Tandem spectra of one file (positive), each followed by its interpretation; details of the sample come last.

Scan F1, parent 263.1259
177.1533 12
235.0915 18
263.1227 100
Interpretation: Best ion formula, uncertain: C13H20NaO4+. A better scan would help confirm this. Eluted at 4.5 min.

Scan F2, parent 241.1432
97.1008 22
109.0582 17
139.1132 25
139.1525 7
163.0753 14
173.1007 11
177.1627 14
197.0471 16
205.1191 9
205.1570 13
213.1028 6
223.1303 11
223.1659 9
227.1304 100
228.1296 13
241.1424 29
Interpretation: Best ion formula, uncertain: C13H21O4+. A better scan would help confirm this. Eluted at 4.5 min.

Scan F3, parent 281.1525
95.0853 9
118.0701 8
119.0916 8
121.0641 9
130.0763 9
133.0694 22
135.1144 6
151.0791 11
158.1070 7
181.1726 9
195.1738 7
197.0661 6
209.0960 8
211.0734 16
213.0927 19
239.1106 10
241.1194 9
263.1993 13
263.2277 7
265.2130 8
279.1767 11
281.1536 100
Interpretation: Best ion formula, uncertain: C19H21O2+. Eluted at 4.6 min.

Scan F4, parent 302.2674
109.0993 5
183.1780 6
236.2375 13 C16H30N+ loss of CH6O3
246.2216 5
249.2351 6
266.2468 100 C17H32NO+ loss of 2 H2O
267.2503 17
284.2589 27 C17H34NO2+ loss of H2O
302.2708 23 C17H36NO3+ precursor
Interpretation: Best ion formula, uncertain: C17H36NO3+. A better scan would help confirm this. Eluted at 4.7 min.

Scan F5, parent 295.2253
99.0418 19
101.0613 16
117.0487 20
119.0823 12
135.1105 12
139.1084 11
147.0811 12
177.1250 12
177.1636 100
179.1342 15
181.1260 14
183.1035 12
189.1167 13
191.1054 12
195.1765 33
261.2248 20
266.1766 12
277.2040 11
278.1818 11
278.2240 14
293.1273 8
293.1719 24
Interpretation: Best ion formula, uncertain: C18H31O3+. Much of the strong signal is not assigned to this ion. Eluted at 4.7 min.

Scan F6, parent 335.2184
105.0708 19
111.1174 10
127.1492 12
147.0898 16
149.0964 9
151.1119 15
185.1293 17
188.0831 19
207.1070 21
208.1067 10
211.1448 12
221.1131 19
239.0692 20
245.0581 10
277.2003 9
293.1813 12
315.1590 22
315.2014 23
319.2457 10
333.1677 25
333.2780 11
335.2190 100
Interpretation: Best ion formula, uncertain: C20H31O4+. A better scan would help confirm this. Eluted at 4.7 min.

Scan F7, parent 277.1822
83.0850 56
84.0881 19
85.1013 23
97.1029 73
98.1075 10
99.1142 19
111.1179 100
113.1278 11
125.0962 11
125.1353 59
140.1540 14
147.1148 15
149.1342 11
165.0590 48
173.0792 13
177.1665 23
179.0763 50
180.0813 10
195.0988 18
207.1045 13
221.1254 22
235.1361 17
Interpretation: Best ion formula, uncertain: C14H29O3S+. A better scan would help confirm this. Eluted at 4.7 min.

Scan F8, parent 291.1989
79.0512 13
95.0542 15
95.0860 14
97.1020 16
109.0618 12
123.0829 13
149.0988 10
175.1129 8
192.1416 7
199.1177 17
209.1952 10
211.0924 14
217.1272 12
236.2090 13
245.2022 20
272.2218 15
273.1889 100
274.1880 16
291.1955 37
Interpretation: Best ion formula, uncertain: C15H31O3S+. A better scan would help confirm this. Eluted at 4.7 min.

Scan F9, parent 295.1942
83.0862 45 C6H11+
97.1009 100 C7H13+
99.1152 12
111.1172 81 C8H15+
123.1120 10
125.0934 20
125.1307 63
137.0953 11 C9H13O+
139.1505 23
151.0470 12
153.1609 14
165.0607 34
179.0727 48 C7H15O3S+
181.0812 15
189.1112 9 C9H17O4+
193.0886 26 C8H17O3S+
198.0776 12
221.1215 10 C10H21O3S+ loss of C4H10O
222.1279 25
235.1381 28
276.1933 10
277.2192 26
Interpretation: Best ion formula, uncertain: C14H31O4S+. Eluted at 4.8 min.
Ranked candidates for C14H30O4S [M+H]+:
sodium-tetradecyl-sulfate, CCCCC(CC)CCC(CC(C)C)OS(=O)(=O)O 0.10
9-hydroxytetradecane-4-sulfonic acid, CCCCCC(O)CCCCC(CCC)S(=O)(=O)O 0.08
7-hydroxytetradecane-4-sulfonic acid, CCCCCCCC(O)CCC(CCC)S(=O)(=O)O 0.06
5-hydroxytetradecane-7-sulfonic acid, CCCCCCCC(CC(O)CCCC)S(=O)(=O)O 0.05
4-hydroxytetradecane-7-sulfonic acid, CCCCCCCC(CCC(O)CCC)S(=O)(=O)O 0.05
none of these 0.66

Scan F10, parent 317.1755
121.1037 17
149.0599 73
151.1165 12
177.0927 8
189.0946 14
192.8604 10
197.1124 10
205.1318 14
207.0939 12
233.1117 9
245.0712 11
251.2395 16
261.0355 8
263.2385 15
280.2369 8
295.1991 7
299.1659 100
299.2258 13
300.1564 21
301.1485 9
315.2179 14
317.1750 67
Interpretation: Ion formula C19H25O4+; adduct and structure open. A better scan would help confirm this. Eluted at 4.8 min.

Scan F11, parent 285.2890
240.2332 48 C15H30NO+ loss of C2H7N
241.2377 9
285.2903 100 C17H37N2O+ precursor
Interpretation: [M+H]+ of C17H36N2O; probably N-[3-(Dimethylamino)propyl]dodecanamide, CCCCCCCCCCCC(=O)NCCCN(C)C or a near isomer. Class: Fatty Acyls. Eluted at 4.8 min.
Ranked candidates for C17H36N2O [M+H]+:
N-[3-(Dimethylamino)propyl]dodecanamide, CCCCCCCCCCCC(=O)NCCCN(C)C 0.90
none of these 0.10

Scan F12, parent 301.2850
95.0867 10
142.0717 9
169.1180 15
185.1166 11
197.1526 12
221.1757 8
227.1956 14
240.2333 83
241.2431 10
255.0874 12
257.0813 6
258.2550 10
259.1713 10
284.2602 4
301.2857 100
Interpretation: Best ion formula, uncertain: C17H37N2O2+. Eluted at 4.9 min.

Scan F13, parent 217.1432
93.0673 13
97.0995 20
97.9942 11
101.0635 6
125.0933 13
185.1178 13 C10H17O3+ loss of CH4O
189.1115 12 C9H17O4+ loss of C2H4
203.1284 100 C10H19O4+ loss of CH2
217.1459 15
Interpretation: C11H21O4+; most likely C11H20O4 as [M+H]+. No structure assigned. A better scan would help confirm this. Eluted at 4.9 min.
Ranked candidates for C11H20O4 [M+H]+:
Dimethyl azelate, COC(=O)CCCCCCCC(=O)OC 0.37
Undecanedioic acid, O=C(O)CCCCCCCCCC(=O)O 0.05
10-Methoxy-10-oxodecanoic acid, COC(=O)CCCCCCCCC(=O)O 0.04
none of these 0.54

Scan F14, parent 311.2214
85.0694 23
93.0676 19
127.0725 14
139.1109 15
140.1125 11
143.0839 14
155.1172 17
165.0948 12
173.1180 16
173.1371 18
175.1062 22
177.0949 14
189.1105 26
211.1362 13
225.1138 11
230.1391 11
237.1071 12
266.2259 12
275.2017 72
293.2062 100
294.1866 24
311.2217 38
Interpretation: Ion formula C18H31O4+; adduct and structure open. Eluted at 4.9 min.

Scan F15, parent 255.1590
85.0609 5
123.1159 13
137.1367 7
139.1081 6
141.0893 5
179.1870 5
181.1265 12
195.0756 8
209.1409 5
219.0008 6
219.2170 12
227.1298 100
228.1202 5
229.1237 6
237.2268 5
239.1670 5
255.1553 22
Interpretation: Best ion formula, uncertain: C14H23O4+. A better scan would help confirm this. Eluted at 4.9 min.

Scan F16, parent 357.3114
254.2482 100 C16H32NO+
255.2544 18
357.3135 22 C20H41N2O3+ precursor
Interpretation: Tentatively carboxymethyl-dimethyl-[3-(tridecanoylamino)propyl]azanium, CCCCCCCCCCCCC(=O)NCCC[N+](C)(C)CC(=O)[O-] or a related isomer (C20H40N2O3, [M+H]+). Eluted at 4.9 min.
Ranked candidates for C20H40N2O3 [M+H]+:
carboxymethyl-dimethyl-[3-(tridecanoylamino)propyl]azanium, CCCCCCCCCCCCC(=O)NCCC[N+](C)(C)CC(=O)[O-] 0.61
none of these 0.39

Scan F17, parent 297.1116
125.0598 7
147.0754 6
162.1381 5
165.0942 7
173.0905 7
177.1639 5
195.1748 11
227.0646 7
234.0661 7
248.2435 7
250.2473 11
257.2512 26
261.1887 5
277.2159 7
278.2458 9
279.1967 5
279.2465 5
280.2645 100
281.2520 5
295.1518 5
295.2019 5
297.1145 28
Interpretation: Best ion formula, uncertain: C18H17O4+. Another ion of the same compound would help confirm this. Much of the strong signal is not assigned to this ion. Eluted at 5.0 min.

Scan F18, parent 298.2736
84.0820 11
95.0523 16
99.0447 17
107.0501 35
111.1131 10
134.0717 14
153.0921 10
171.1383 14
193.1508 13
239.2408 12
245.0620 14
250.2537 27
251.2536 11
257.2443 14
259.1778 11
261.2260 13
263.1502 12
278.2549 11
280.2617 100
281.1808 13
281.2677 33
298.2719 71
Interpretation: Ion formula C18H36NO2+; adduct and structure open. Eluted at 5.0 min.

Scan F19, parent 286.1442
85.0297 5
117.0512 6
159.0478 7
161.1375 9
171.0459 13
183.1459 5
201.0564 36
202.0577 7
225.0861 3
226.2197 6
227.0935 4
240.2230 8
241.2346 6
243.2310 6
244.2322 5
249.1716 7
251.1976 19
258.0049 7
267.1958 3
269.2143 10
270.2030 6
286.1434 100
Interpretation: Ion formula C17H20NO3+; adduct and structure open. A better scan would help confirm this. Eluted at 5.0 min.

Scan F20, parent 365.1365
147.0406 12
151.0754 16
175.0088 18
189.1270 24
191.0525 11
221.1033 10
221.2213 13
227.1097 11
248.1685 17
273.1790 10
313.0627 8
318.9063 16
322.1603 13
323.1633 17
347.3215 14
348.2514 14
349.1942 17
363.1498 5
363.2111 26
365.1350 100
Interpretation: Best ion formula, uncertain: C20H22NaO5+. Another ion of the same compound would help confirm this. Eluted at 5.0 min.

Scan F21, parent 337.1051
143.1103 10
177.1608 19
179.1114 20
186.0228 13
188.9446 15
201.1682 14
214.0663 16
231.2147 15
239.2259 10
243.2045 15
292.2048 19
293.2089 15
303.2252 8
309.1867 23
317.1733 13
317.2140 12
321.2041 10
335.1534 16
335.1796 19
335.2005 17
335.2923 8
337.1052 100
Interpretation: Best ion formula, uncertain: C18H18NaO5+. Another ion of the same compound would help confirm this. Much of the strong signal is not assigned to this ion. Eluted at 5.0 min.

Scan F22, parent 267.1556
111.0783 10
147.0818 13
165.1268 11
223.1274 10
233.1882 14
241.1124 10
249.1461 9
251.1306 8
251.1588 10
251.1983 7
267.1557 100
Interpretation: Best ion formula, uncertain: C13H24NaO4+. A better scan would help confirm this. Eluted at 5.0 min.

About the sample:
Source: Homo sapiens
Acquired on: maXis
Preparation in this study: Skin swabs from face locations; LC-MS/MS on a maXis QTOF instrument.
Run details: material: facial skin swab; treatment: Colgate facial cleanser; time: day 1, 24 hours after first use
Study: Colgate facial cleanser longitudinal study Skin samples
